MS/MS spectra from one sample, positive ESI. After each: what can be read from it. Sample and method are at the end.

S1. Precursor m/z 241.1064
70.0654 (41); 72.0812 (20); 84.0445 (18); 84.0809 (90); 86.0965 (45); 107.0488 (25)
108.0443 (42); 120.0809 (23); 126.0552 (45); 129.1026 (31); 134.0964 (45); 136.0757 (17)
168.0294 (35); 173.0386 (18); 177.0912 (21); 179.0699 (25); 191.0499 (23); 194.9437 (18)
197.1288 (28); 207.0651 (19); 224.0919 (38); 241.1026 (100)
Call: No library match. Formula: undetermined. Neutral losses: CH2O2 + H2O to 177.0912. By mass alone: 134.0964 C9H12N+, 129.1026 C6H13N2O+, 120.0809 C8H10N+, 86.0965 C5H12N+, 84.0809 C5H10N+, 84.0445 C4H6NO+, 72.0812 C4H10N+, 70.0654 C4H8N+. Commonly read as 120.0809 (phenylalanine immonium), 86.0965 (leucine or isoleucine immonium), 84.0809 (lysine or pipecolate immonium), though other structures fit. Eluted at 84 s.

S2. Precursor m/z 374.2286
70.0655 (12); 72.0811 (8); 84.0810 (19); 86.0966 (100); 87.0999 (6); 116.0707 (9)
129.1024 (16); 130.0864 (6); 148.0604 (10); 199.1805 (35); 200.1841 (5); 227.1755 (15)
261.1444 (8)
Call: [M+H]+ of C17H31N3O6; a weak lead is Ile-Ile-Glu, CCC(C)C(N)C(=O)NC(C(=O)NC(CCC(=O)O)C(=O)O)C(C)CC or something close to it. Eluted at 88 s.
Peak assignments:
  70.0655: C4H8N+
  72.0811: C4H10N+
  84.0810: C5H10N+
  86.0966: C5H12N+
  116.0707: C5H10NO2+
  129.1024: C6H13N2O+
  130.0864: C6H12NO2+
  148.0604: C5H10NO4+
  199.1805: C11H23N2O+
  227.1755: C12H23N2O2+
  261.1444: C11H21N2O5+
Possible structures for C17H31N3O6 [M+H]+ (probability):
  Ile-Ile-Glu, CCC(C)C(N)C(=O)NC(C(=O)NC(CCC(=O)O)C(=O)O)C(C)CC, p=0.16
  Leu-Leu-Glu, CC(C)CC(N)C(=O)NC(CC(C)C)C(=O)NC(CCC(=O)O)C(=O)O, p=0.10
  Ile-Leu-Glu, CCC(C)C(N)C(=O)NC(CC(C)C)C(=O)NC(CCC(=O)O)C(=O)O, p=0.07
  Leu-Ile-Glu, CCC(C)C(NC(=O)C(N)CC(C)C)C(=O)NC(CCC(=O)O)C(=O)O, p=0.05
  not listed, p=0.62

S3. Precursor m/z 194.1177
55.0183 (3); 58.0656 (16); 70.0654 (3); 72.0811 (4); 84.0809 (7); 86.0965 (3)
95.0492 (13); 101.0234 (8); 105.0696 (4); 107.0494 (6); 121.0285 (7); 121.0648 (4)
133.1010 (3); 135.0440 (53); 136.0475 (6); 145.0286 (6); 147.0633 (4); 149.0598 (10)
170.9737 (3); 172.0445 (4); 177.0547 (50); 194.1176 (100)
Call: Tentative composition C11H16NO2+. Eluted at 89 s.
Peak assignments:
  55.0183: C3H3O+
  58.0656: C3H8N+
  70.0654: C4H8N+
  72.0811: C4H10N+
  84.0809: C5H10N+
  86.0965: C5H12N+
  95.0492: C6H7O+ loss of C5H9NO
  105.0696: C8H9+ loss of C3H7NO2
  107.0494: C7H7O+ loss of C4H9NO
  121.0285: C7H5O2+ loss of C4H11N
  121.0648: C8H9O+ loss of C3H7NO
  135.0440: C8H7O2+ loss of C3H9N
  149.0598: C9H9O2+ loss of C2H7N
  194.1176: C11H16NO2+ (precursor)
Possible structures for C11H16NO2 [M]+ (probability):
  (4-carboxyphenyl)methyl-trimethylazanium, C[N+](C)(C)Cc1ccc(C(=O)O)cc1, p=0.16
  not listed, p=0.84

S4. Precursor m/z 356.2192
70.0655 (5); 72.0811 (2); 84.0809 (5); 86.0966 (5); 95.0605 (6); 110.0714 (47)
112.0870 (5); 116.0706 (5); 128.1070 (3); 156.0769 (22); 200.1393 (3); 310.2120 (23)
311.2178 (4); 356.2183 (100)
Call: Likely formula C17H29N3O5 ([M+H]+, ion C17H30N3O5+). Likely class: Carboxylic acids and derivatives. Eluted at 99 s.
Peak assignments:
  70.0655: C4H8N+
  72.0811: C4H10N+
  84.0809: C5H10N+
  86.0966: C5H12N+
  95.0605: C5H7N2+
  110.0714: C5H8N3+
  112.0870: C5H10N3+
  116.0706: C5H10NO2+
  128.1070: C7H14NO+
  156.0769: C6H10N3O2+
  200.1393: C9H18N3O2+
  310.2120: C16H28N3O3+ loss of CH2O2
  356.2183: C17H30N3O5+ (precursor)

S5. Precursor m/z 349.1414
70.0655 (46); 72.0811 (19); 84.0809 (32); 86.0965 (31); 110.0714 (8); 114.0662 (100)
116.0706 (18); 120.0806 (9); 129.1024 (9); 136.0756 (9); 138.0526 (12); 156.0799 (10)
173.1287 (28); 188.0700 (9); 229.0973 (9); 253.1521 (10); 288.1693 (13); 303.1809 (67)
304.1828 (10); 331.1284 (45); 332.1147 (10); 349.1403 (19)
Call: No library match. Formula: undetermined. By mass alone: 129.1024 C6H13N2O+, 120.0806 C8H10N+, 116.0706 C5H10NO2+, 86.0965 C5H12N+, 84.0809 C5H10N+, 72.0811 C4H10N+, 70.0655 C4H8N+. Commonly read as 86.0965 (leucine or isoleucine immonium), 84.0809 (lysine or pipecolate immonium), 70.0655 (proline immonium), though other structures fit. Eluted at 102 s.

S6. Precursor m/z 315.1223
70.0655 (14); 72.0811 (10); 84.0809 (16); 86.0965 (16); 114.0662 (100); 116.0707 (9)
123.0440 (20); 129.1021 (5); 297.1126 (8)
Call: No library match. Formula: undetermined. By mass alone: 116.0707 C5H10NO2+, 86.0965 C5H12N+, 84.0809 C5H10N+, 72.0811 C4H10N+, 70.0655 C4H8N+. Commonly read as 86.0965 (leucine or isoleucine immonium), 84.0809 (lysine or pipecolate immonium), though other structures fit. Eluted at 118 s.

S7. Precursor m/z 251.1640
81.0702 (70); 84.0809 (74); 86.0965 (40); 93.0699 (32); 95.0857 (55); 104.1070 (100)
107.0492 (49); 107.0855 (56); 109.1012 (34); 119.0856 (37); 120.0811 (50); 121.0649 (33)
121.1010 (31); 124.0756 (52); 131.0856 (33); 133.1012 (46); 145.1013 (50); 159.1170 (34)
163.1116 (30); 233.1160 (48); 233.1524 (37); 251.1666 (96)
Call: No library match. Formula: undetermined. By mass alone: 159.1170 C12H15+, 145.1013 C11H13+, 131.0856 C10H11+, 119.0856 C9H11+, 109.1012 C8H13+, 107.0855 C8H11+, 107.0492 C7H7O+, 104.1070 C5H14NO+, 95.0857 C7H11+, 93.0699 C7H9+, 86.0965 C5H12N+, 84.0809 C5H10N+, 81.0702 C6H9+. Commonly read as 104.1070 (choline), 86.0965 (leucine or isoleucine immonium), 84.0809 (lysine or pipecolate immonium), though other structures fit. Eluted at 138 s.

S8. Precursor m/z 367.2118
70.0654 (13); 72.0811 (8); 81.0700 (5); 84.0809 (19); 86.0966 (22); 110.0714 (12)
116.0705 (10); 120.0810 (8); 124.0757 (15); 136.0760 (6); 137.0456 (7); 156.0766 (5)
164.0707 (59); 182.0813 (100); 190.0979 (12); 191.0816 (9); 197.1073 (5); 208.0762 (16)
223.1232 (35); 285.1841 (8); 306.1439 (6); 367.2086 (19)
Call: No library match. Formula: undetermined. By mass alone: 136.0760 C8H10NO+, 120.0810 C8H10N+, 116.0705 C5H10NO2+, 86.0966 C5H12N+, 84.0809 C5H10N+, 81.0700 C6H9+, 72.0811 C4H10N+, 70.0654 C4H8N+. Commonly read as 86.0966 (leucine or isoleucine immonium), 84.0809 (lysine or pipecolate immonium), though other structures fit. Eluted at 140 s.

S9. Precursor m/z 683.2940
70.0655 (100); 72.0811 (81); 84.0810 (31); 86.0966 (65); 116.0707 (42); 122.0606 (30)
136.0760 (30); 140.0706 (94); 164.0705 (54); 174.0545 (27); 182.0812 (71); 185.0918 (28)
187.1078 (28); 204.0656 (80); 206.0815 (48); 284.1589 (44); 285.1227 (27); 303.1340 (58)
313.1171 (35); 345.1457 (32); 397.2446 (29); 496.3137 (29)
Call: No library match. Formula: undetermined. By mass alone: 136.0760 C8H10NO+, 122.0606 C7H8NO+, 116.0707 C5H10NO2+, 86.0966 C5H12N+, 84.0810 C5H10N+, 72.0811 C4H10N+, 70.0655 C4H8N+. Commonly read as 136.0760 (tyrosine immonium), 86.0966 (leucine or isoleucine immonium), 84.0810 (lysine or pipecolate immonium), though other structures fit. Eluted at 142 s.

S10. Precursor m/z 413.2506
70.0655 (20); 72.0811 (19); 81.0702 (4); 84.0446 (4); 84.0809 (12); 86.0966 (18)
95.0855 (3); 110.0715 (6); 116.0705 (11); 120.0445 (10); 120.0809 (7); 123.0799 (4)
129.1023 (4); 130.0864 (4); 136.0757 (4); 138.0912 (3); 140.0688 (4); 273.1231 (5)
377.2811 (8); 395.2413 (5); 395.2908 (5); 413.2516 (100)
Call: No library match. Formula: undetermined. Neutral losses: H2O to 395.2413. By mass alone: 130.0864 C6H12NO2+, 120.0809 C8H10N+, 116.0705 C5H10NO2+, 95.0855 C7H11+, 86.0966 C5H12N+, 84.0809 C5H10N+, 84.0446 C4H6NO+, 81.0702 C6H9+, 72.0811 C4H10N+, 70.0655 C4H8N+. Commonly read as 120.0809 (phenylalanine immonium), 86.0966 (leucine or isoleucine immonium), 84.0809 (lysine or pipecolate immonium), though other structures fit. Eluted at 149 s.

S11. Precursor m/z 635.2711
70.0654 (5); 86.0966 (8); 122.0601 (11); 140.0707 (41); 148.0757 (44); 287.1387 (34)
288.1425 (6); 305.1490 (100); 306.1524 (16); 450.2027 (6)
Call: Likely formula C33H38N4O9 ([M+H]+, ion C33H39N4O9+). This scan alone may not settle the call. Eluted at 150 s.
Peak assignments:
  70.0654: C4H8N+
  86.0966: C5H12N+
  122.0601: C7H8NO+
  140.0707: C7H10NO2+
  148.0757: C9H10NO+
  287.1387: C16H19N2O3+
  305.1490: C16H21N2O4+
  450.2027: C25H28N3O5+

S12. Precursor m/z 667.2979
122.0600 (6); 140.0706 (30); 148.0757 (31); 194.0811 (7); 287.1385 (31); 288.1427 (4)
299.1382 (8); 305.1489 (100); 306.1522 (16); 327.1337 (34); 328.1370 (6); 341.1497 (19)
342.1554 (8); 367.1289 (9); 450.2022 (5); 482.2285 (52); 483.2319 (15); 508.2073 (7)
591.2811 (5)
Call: Likely formula C34H42N4O10 ([M+H]+, ion C34H43N4O10+). Eluted at 150 s.
Peak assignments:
  122.0600: C7H8NO+
  140.0706: C7H10NO2+
  148.0757: C9H10NO+
  194.0811: C10H12NO3+
  287.1385: C16H19N2O3+
  299.1382: C17H19N2O3+
  305.1489: C16H21N2O4+
  327.1337: C18H19N2O4+
  341.1497: C19H21N2O4+
  367.1289: C20H19N2O5+
  450.2022: C25H28N3O5+
  482.2285: C26H32N3O6+
  508.2073: C27H30N3O7+
  591.2811: C32H39N4O7+ loss of C2H4O3
Possible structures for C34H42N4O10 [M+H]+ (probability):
  COC(=O)C1C(=O)c2c([nH]c(CC3NC(=O)C(C)=C3CCO)c2C)C1c1[nH]c(CC2NC(=O)C(C(O)CO)=C2C)c(C)c1CCC(=O)O (in silico), p=0.07
  Cc1c(C=O)[nH]c(Cc2[nH]c3c(c2C)C(=O)C(C(=O)O)C3c2[nH]c(CC3NC(=O)C(C(O)CO)C3C)c(C)c2CCC(=O)O)c1CCO (in silico), p=0.03
  not listed, p=0.90

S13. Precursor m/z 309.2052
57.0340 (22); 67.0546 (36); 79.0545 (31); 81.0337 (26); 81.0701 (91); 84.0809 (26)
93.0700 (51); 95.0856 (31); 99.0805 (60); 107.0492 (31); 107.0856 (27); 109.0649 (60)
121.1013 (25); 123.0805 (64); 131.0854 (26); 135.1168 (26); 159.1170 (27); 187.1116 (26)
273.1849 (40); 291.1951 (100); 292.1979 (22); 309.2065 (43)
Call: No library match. Formula: undetermined. Neutral losses: H2O to 291.1951, 2 H2O to 273.1849. By mass alone: 159.1170 C12H15+, 135.1168 C10H15+, 131.0854 C10H11+, 107.0856 C8H11+, 95.0856 C7H11+, 93.0700 C7H9+, 84.0809 C5H10N+, 81.0701 C6H9+, 81.0337 C5H5O+, 79.0545 C6H7+, 67.0546 C5H7+, 57.0340 C3H5O+. Commonly read as 84.0809 (lysine or pipecolate immonium), though other structures fit. Eluted at 151 s.

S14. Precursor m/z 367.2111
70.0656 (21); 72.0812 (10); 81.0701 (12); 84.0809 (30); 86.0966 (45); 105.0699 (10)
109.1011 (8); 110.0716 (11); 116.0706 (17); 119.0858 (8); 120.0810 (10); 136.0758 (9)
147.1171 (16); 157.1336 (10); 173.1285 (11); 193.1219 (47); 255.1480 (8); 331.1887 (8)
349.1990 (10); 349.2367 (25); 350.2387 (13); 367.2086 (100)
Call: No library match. Formula: undetermined. By mass alone: 147.1171 C11H15+, 136.0758 C8H10NO+, 120.0810 C8H10N+, 119.0858 C9H11+, 116.0706 C5H10NO2+, 109.1011 C8H13+, 105.0699 C8H9+, 86.0966 C5H12N+, 84.0809 C5H10N+, 81.0701 C6H9+, 72.0812 C4H10N+, 70.0656 C4H8N+. Commonly read as 136.0758 (tyrosine immonium), 120.0810 (phenylalanine immonium), 86.0966 (leucine or isoleucine immonium), though other structures fit. Eluted at 151 s.

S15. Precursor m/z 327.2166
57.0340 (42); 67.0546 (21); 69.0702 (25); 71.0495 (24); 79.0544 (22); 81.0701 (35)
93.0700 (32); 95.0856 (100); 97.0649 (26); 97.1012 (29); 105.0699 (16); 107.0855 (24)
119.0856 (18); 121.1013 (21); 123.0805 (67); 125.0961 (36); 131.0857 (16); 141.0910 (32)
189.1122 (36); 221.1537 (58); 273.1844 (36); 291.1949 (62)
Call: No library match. Formula: undetermined. Neutral losses: 2 H2O to 291.1949, 3 H2O to 273.1844. By mass alone: 119.0856 C9H11+, 107.0855 C8H11+, 105.0699 C8H9+, 97.1012 C7H13+, 95.0856 C7H11+, 93.0700 C7H9+, 81.0701 C6H9+, 79.0544 C6H7+, 71.0495 C4H7O+, 69.0702 C5H9+, 67.0546 C5H7+, 57.0340 C3H5O+. Eluted at 152 s.

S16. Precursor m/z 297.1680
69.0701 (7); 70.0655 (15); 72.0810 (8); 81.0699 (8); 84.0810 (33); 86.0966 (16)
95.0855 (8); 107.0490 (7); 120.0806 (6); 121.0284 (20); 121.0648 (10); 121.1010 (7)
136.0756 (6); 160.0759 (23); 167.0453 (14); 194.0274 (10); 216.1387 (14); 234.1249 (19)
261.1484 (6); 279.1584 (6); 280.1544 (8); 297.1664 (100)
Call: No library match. Formula: undetermined. Neutral losses: H2O to 279.1584. By mass alone: 120.0806 C8H10N+, 95.0855 C7H11+, 86.0966 C5H12N+, 84.0810 C5H10N+, 81.0699 C6H9+, 72.0810 C4H10N+, 70.0655 C4H8N+, 69.0701 C5H9+. Commonly read as 120.0806 (phenylalanine immonium), 86.0966 (leucine or isoleucine immonium), 84.0810 (lysine or pipecolate immonium), though other structures fit. Eluted at 152 s.

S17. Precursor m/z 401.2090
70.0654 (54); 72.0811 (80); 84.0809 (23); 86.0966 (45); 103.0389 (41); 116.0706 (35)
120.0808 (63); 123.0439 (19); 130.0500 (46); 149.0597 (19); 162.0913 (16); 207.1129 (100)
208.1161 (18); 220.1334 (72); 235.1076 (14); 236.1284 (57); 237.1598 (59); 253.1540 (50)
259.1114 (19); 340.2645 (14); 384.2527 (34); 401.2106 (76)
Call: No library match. Candidate ion formulas, none certain: C19H33N2O5S+, score 0.25; C22H29N2O5+, score 0.10. By mass alone: 130.0500 C5H8NO3+, 120.0808 C8H10N+, 116.0706 C5H10NO2+, 103.0389 C4H7O3+, 86.0966 C5H12N+, 84.0809 C5H10N+, 72.0811 C4H10N+, 70.0654 C4H8N+. Commonly read as 120.0808 (phenylalanine immonium), 86.0966 (leucine or isoleucine immonium), 84.0809 (lysine or pipecolate immonium), though other structures fit. Eluted at 156 s.

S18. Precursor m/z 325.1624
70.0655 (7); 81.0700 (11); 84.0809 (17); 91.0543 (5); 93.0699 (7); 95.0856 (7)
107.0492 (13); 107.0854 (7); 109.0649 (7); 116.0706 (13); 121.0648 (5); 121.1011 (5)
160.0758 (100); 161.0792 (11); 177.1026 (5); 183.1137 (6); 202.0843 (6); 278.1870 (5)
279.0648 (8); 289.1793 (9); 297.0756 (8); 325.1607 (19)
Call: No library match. Formula: undetermined. By mass alone: 116.0706 C5H10NO2+, 109.0649 C7H9O+, 107.0854 C8H11+, 107.0492 C7H7O+, 95.0856 C7H11+, 93.0699 C7H9+, 91.0543 C7H7+, 84.0809 C5H10N+, 81.0700 C6H9+, 70.0655 C4H8N+. Commonly read as 84.0809 (lysine or pipecolate immonium), though other structures fit. Eluted at 163 s.

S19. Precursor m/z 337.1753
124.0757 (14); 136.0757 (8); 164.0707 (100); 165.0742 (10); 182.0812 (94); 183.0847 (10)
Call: Tentative composition C17H25N2O5+. This ion alone may not settle the call. Eluted at 166 s.
Peak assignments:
  124.0757: C7H10NO+
  136.0757: C8H10NO+
  164.0707: C9H10NO2+
  182.0812: C9H12NO3+

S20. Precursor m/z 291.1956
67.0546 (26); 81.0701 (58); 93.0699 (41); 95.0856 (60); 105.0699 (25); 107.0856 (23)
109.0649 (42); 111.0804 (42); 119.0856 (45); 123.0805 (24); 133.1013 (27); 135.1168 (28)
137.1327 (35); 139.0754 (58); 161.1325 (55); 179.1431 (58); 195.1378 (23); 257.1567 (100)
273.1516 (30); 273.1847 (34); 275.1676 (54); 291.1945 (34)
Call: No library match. Formula: undetermined. Neutral losses: H2O to 273.1847. By mass alone: 161.1325 C12H17+, 137.1327 C10H17+, 135.1168 C10H15+, 119.0856 C9H11+, 109.0649 C7H9O+, 107.0856 C8H11+, 105.0699 C8H9+, 95.0856 C7H11+, 93.0699 C7H9+, 81.0701 C6H9+, 67.0546 C5H7+. Eluted at 167 s.

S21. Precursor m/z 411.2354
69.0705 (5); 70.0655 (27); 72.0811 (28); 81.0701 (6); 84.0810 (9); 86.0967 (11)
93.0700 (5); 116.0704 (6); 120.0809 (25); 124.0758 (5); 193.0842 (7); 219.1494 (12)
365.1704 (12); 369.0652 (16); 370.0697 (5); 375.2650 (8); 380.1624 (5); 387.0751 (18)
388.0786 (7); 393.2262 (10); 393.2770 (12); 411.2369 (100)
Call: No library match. Formula: undetermined. Neutral losses: H2O to 393.2262. By mass alone: 124.0758 C7H10NO+, 120.0809 C8H10N+, 116.0704 C5H10NO2+, 93.0700 C7H9+, 86.0967 C5H12N+, 84.0810 C5H10N+, 81.0701 C6H9+, 72.0811 C4H10N+, 70.0655 C4H8N+, 69.0705 C5H9+. Commonly read as 120.0809 (phenylalanine immonium), 86.0967 (leucine or isoleucine immonium), 84.0810 (lysine or pipecolate immonium), though other structures fit. Eluted at 168 s.

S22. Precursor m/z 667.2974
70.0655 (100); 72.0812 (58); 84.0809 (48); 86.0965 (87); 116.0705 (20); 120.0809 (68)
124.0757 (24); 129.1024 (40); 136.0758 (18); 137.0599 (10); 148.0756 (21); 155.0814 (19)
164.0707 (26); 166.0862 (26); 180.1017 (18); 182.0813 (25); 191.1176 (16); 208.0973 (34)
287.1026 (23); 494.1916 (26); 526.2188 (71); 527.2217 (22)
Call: Tentative composition C34H43N4O10+. This scan alone may not settle the call. Eluted at 174 s.
Peak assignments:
  70.0655: C4H8N+
  72.0812: C4H10N+
  84.0809: C5H10N+
  86.0965: C5H12N+
  116.0705: C5H10NO2+
  120.0809: C8H10N+
  124.0757: C7H10NO+
  129.1024: C6H13N2O+
  136.0758: C8H10NO+
  137.0599: C8H9O2+
  148.0756: C9H10NO+
  155.0814: C7H11N2O2+
  164.0707: C9H10NO2+
  166.0862: C9H12NO2+
  180.1017: C10H14NO2+
  182.0813: C9H12NO3+
  191.1176: C11H15N2O+
  208.0973: C11H14NO3+
  287.1026: C15H15N2O4+
  494.1916: C26H28N3O7+
  526.2188: C27H32N3O8+
Possible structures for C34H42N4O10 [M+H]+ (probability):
  Cc1c(C=O)[nH]c(Cc2[nH]c3c(c2C)C(=O)C(C(=O)O)C3c2[nH]c(CC3NC(=O)C(C(O)CO)C3C)c(C)c2CCC(=O)O)c1CCO (in silico), p=0.07
  COC(=O)C1C(=O)C2=C(C)C(CC3NC(=O)C(C)=C3CCO)=NC2C1c1[nH]c(CC2NC(=O)C(C(O)CO)=C2C)c(C)c1CCC(=O)O, p=0.03
  not listed, p=0.90

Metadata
Organism: Mus musculus
Acquired on: Q Exactive
Preparation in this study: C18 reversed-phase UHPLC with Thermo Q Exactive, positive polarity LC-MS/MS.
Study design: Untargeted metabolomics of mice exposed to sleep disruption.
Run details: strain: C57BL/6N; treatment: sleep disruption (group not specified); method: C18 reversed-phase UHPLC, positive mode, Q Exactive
Data set: ONR MouseStudy
MassIVE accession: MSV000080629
